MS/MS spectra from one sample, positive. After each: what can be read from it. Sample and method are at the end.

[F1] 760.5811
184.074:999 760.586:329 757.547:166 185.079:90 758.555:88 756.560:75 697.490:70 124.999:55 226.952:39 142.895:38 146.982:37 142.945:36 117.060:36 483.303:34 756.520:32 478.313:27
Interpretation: A weak lead: PC 34:1, C42H82NO8P, [M+H]+. This ion alone may not settle the call. (p = 0.68). Eluted at 12.2 min.
Annotated peaks: 124.999 C2H6O4P+; 184.074 C5H15NO4P+; 760.586 C42H83NO8P+ (precursor)

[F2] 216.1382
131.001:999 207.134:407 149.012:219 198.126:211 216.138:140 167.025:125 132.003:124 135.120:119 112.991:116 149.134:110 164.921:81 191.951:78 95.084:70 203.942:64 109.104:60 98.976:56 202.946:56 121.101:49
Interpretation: Losses from the precursor: H2O to 198.126. No formula scored well. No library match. Eluted at 9.5 min.

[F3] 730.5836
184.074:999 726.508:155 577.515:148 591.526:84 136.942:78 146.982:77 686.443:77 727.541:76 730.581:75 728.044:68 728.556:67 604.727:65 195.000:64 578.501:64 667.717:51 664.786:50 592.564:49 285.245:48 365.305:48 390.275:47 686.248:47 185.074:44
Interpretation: Candidate ion formulas, none certain: C41H80NO9+ (56% of fragment height). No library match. Eluted at 11.3 min.

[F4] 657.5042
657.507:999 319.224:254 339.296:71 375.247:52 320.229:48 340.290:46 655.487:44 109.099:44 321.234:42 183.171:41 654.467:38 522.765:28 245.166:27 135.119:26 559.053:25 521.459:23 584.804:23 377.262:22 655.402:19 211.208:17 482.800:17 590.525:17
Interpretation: Ion formula probably C39H70NaO6+. Eluted at 11.9 min.

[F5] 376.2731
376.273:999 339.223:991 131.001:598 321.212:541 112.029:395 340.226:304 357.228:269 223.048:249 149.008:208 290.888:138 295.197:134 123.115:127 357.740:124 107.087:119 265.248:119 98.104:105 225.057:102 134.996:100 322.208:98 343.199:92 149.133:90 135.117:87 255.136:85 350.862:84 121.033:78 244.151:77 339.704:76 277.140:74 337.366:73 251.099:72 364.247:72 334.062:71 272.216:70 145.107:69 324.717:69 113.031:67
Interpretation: No formula scored well. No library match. Eluted at 9.5 min.

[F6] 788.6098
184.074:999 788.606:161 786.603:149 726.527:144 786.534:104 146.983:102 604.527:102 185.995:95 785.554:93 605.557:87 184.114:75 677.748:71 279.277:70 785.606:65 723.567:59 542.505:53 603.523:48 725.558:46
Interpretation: A weak lead: PC 36:1, C44H86NO8P, [M+H]+. (p = 0.51). Eluted at 11.3 min.
Annotated peaks: 146.983 C4H4O4P+; 184.074 C5H15NO4P+; 184.114 C13H14N+; 185.995 C6H5NO4P+; 604.527 C38H70NO4+; 605.557 C39H73O4+; 723.567 C43H80O6P+ (loss of CH7NO2)

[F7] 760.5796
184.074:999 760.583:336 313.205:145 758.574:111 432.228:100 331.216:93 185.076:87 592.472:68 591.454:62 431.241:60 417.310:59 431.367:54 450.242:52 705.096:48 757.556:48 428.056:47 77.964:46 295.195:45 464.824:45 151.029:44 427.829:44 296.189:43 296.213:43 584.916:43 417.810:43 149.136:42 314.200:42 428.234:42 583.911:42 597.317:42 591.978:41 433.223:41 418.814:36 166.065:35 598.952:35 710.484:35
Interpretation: Likely formula C42H82NO8P ([M+H]+, ion C42H83NO8P+). (p = 0.75). Eluted at 9.2 min.
Annotated peaks: 184.074 C5H15NO4P+; 296.189 C16H26NO4+; 431.367 C25H52O3P+; 592.472 C32H67NO6P+; 760.583 C42H83NO8P+ (precursor)

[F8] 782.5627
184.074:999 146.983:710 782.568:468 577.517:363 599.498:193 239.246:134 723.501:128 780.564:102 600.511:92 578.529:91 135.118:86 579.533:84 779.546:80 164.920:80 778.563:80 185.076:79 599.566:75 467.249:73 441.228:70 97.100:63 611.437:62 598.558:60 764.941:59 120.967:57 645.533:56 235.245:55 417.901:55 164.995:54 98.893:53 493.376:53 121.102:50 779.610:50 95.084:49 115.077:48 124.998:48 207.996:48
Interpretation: Ion formula probably C42H82NNaO8P+. Likely class: Glycerophospholipids. (p = 0.58). Eluted at 11.6 min.
Annotated peaks: 97.100 C7H13+; 115.077 C6H11O2+; 120.967 C2H2O4P+; 121.102 C9H13+; 135.118 C10H15+; 146.983 C2H5NaO4P+; 723.501 C39H73NaO8P+ (loss of C3H9N)

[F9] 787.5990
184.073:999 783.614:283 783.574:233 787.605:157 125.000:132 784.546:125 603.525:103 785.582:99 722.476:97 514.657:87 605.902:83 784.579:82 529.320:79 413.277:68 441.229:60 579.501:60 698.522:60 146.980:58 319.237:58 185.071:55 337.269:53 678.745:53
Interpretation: Ion formula probably C43H84N2O8P+. (p = 0.51). Eluted at 11.6 min.
Annotated peaks: 184.073 C5H15NO4P+; 319.237 C19H31N2O2+; 698.522 C43H73NO4P+ (loss of H11NO4); 787.605 C43H84N2O8P+ (precursor)

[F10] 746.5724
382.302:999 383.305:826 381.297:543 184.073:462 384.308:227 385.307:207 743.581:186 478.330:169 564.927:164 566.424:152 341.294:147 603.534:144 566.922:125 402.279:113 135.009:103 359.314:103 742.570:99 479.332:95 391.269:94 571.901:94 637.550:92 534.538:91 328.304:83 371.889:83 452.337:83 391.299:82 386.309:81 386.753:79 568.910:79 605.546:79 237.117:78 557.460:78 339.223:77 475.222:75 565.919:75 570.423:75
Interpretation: Ion formula probably C41H81NO8P+. (p = 0.75). Eluted at 10.2 min.
Annotated peaks: 184.073 C5H15NO4P+; 328.304 C23H38N+; 359.314 C21H43O4+; 381.297 C23H41O4+; 452.337 C26H46NO5+; 478.330 C24H49NO6P+; 566.424 C29H61NO7P+; 570.423 C32H61NO5P+; 637.550 C36H78O6P+

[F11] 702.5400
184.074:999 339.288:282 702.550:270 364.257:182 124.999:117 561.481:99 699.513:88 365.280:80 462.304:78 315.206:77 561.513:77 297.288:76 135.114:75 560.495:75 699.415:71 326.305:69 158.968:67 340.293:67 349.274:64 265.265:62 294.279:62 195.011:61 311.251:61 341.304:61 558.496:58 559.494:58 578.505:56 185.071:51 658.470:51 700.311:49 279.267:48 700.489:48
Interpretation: Ion formula probably C39H77NO7P+. Likely class: Glycerophospholipids. (p = 0.69). Eluted at 11.1 min.
Annotated peaks: 124.999 C2H6O4P+; 158.968 CH4O7P+; 279.267 C19H35O+; 294.279 C19H36NO+; 326.305 C20H40NO2+; 339.288 C21H39O3+; 341.304 C21H41O3+; 349.274 C22H37O3+; 365.280 C19H42O4P+; 462.304 C23H45NO6P+; 702.550 C39H77NO7P+ (precursor)

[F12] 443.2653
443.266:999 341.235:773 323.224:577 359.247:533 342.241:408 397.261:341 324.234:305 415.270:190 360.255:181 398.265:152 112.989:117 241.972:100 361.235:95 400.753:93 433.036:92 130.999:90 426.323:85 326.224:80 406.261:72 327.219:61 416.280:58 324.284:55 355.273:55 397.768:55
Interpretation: Losses from the precursor: CO to 415.270, CH2O2 to 397.261. No formula scored well. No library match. Eluted at 10.0 min.

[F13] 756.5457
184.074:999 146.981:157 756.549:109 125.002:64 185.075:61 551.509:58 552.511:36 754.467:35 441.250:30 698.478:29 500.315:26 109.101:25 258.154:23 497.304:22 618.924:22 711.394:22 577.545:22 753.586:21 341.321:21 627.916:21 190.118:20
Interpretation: Probably PC 34:3, C42H78NO8P, as [M+H]+. This scan alone may not settle the call. (p = 0.83). Eluted at 12.3 min.
Annotated peaks: 184.074 C5H15NO4P+; 551.509 C35H67O4+; 756.549 C42H79NO8P+ (precursor)

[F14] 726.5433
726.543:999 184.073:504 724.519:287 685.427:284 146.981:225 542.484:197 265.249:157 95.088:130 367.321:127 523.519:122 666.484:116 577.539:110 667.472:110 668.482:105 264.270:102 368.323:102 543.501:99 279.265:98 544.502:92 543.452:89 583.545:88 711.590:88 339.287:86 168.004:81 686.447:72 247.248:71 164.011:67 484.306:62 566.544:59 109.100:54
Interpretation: Ion formula probably C39H78NNaO7P+. This ion alone may not settle the call. (p = 0.67). Eluted at 10.7 min.
Annotated peaks: 146.981 C2H5NaO4P+; 264.270 C18H34N+; 265.249 C16H34NaO+; 279.265 C17H36NaO+; 583.545 C38H72NaO2+; 666.484 C36H70NNaO6P+ (loss of C3H8O); 667.472 C36H69NaO7P+ (loss of C3H9N); 726.543 C39H78NNaO7P+ (precursor)

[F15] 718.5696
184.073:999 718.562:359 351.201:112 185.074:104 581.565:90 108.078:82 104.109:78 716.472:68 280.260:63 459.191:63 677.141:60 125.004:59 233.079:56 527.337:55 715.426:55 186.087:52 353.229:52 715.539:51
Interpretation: Probably PC O-32:1, C40H80NO7P, as [M+H]+. (p = 0.81). Eluted at 10.8 min.
Annotated peaks: 104.109 C5H14NO+; 184.073 C5H15NO4P+; 186.087 C5H17NO4P+

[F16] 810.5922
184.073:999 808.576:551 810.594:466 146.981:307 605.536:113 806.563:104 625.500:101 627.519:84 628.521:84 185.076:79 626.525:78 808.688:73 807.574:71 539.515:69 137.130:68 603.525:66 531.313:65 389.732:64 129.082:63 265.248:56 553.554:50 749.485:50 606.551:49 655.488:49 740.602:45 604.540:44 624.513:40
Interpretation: Ion formula probably C44H86NNaO8P+. This ion alone may not settle the call. (p = 0.72). Eluted at 10.7 min.
Annotated peaks: 146.981 C2H5NaO4P+; 265.248 C16H34NaO+; 655.488 C41H68O4P+; 810.594 C44H86NNaO8P+ (precursor)

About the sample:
Mass spectrometer: maXis
Method: C18 reversed-phase UPLC, maXis Q-TOF, positive ESI
Time: baseline (visit 1)
Clinical group: chronic periodontitis
Dataset: Periodontitis
Accession: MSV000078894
